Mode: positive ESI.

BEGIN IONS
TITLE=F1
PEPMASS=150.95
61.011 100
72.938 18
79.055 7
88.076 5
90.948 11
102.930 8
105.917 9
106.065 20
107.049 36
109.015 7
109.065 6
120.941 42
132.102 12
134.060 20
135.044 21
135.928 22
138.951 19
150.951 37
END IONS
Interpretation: Reads as inorganic or metal-containing ion. This scan alone may not settle the call. Estimated probability 0.78. Retention time: 1.1 min.

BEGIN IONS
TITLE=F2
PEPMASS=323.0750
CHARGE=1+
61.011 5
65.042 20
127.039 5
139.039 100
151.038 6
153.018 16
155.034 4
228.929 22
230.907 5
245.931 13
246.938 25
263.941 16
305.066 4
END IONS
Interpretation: By mass alone: 139.039 C7H7O3+, 127.039 C6H7O3+. Formula: undetermined. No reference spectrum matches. Retention time: 1.1 min.

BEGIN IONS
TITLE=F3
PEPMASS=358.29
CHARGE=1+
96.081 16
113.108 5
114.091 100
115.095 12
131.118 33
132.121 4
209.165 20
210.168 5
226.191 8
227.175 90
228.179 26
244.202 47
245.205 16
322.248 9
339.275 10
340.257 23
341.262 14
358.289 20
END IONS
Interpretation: C18H37N4O3+; most likely C18H36N4O3 as [M+H]+. No structure assigned. What was isolated is the M+1 isotope of that ion. Estimated probability 0.82. Retention time: 1.1 min.

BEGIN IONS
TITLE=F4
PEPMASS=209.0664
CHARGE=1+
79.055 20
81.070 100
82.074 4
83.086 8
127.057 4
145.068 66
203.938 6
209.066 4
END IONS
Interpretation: Formula: undetermined. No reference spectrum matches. Retention time: 1.0 min.

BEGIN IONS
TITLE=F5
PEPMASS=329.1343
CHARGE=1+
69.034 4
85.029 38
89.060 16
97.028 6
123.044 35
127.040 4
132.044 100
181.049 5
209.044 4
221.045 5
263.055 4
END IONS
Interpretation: By mass alone: 123.044 C7H7O2+, 97.028 C5H5O2+, 89.060 C4H9O2+, 85.029 C4H5O2+. Formula: undetermined. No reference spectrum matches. Retention time: 1.1 min.

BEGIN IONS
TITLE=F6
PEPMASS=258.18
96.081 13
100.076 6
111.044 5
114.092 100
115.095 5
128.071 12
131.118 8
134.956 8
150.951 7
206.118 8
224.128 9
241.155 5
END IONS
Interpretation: By mass alone: 131.118 C6H15N2O+, 128.071 C6H10NO2+, 114.092 C6H12NO+, 100.076 C5H10NO+, 96.081 C6H10N+. Formula: undetermined. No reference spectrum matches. Retention time: 1.0 min.

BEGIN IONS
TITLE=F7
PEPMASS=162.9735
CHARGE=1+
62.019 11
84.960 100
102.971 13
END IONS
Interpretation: Reads as inorganic or metal-containing ion. Estimated probability 0.80. Retention time: 1.1 min.

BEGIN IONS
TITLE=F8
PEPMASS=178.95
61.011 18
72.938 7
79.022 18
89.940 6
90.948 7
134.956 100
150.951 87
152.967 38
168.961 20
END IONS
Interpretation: Reads as inorganic or metal-containing ion. Estimated probability 0.80. Retention time: 1.1 min.

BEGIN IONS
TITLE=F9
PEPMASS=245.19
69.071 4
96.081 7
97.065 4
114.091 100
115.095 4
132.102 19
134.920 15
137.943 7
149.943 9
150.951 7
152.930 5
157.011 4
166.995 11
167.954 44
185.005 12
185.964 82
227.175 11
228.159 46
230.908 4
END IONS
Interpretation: Formula: undetermined. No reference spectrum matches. Retention time: 1.1 min.

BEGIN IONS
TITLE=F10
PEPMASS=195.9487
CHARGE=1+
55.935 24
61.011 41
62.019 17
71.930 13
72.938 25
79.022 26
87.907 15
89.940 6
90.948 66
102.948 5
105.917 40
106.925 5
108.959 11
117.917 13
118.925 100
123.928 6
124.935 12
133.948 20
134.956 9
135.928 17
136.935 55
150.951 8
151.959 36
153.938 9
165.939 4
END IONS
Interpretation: Reads as inorganic or metal-containing ion. Estimated probability 0.80. Retention time: 1.0 min.

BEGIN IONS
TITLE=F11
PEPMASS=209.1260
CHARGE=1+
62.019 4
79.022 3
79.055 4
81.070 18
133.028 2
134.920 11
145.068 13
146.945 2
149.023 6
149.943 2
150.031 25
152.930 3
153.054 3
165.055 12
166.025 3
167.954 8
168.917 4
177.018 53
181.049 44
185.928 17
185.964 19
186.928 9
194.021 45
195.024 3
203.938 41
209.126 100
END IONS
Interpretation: By mass alone: 81.070 C6H9+. Formula: undetermined. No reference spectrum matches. Retention time: 1.1 min.

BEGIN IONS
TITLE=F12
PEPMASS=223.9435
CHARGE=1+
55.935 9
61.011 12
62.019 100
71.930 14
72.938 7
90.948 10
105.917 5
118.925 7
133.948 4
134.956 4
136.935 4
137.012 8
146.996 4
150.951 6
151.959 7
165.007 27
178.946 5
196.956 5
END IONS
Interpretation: Reads as inorganic or metal-containing ion. Estimated probability 0.80. Retention time: 1.0 min.

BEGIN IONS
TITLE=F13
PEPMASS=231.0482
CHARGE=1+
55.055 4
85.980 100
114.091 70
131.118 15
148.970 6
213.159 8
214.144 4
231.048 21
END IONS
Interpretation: Formula: undetermined. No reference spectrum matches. Retention time: 1.0 min.

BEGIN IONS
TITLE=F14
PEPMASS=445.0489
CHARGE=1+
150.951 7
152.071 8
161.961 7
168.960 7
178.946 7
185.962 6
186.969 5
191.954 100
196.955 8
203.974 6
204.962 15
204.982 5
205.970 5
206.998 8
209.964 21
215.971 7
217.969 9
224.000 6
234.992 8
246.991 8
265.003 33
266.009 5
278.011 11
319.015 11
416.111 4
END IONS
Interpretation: Reads as inorganic or metal-containing ion. Estimated probability 0.80. Retention time: 1.0 min.

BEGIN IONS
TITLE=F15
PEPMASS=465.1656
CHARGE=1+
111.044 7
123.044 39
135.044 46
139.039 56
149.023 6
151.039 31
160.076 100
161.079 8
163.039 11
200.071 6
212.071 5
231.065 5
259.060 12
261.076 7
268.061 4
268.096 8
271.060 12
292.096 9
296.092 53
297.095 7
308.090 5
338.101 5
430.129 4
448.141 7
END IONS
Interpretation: By mass alone: 160.076 C10H10NO+, 139.039 C7H7O3+, 123.044 C7H7O2+, 111.044 C6H7O2+. Formula: undetermined. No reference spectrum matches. Retention time: 1.0 min.

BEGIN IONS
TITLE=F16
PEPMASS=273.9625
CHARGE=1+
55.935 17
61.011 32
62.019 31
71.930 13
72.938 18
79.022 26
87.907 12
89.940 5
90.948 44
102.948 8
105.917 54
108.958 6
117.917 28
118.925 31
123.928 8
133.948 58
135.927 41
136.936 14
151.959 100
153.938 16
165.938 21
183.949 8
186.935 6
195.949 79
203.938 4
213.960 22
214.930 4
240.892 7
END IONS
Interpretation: Reads as inorganic or metal-containing ion. Estimated probability 0.80. Retention time: 1.0 min.

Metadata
Organism: Euphorbiaceae
Acquired on: Q-Exactive Plus
Preparation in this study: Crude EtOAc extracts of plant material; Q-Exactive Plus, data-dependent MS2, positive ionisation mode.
Setting: New Caledonia
Material: plant crude extract
Method: Q-Exactive Plus, ddMS2, positive mode
Extract: ethyl acetate
Dataset: New Caledonian Euphorbiaceae part1
Keywords: euphorbiaceae, new-caledonia
Repository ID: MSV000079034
